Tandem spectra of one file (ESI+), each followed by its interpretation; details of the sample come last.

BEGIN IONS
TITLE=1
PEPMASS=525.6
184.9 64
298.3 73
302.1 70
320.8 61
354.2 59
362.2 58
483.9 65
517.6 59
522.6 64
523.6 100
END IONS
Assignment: Likely inorganic or metal-containing ion. Confidence 0.65. tR 9.7 min.

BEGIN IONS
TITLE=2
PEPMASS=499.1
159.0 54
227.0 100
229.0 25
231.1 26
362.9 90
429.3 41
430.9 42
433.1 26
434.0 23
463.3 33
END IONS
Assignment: Likely inorganic or metal-containing ion. Confidence 0.65. tR 10.1 min.

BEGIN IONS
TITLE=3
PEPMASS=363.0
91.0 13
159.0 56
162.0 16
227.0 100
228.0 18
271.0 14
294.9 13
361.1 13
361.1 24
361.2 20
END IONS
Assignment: Likely inorganic or metal-containing ion. Confidence 0.80. tR 9.8 min.

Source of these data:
Species named by the depositors: Homo sapiens
Instrument: maXis
Preparation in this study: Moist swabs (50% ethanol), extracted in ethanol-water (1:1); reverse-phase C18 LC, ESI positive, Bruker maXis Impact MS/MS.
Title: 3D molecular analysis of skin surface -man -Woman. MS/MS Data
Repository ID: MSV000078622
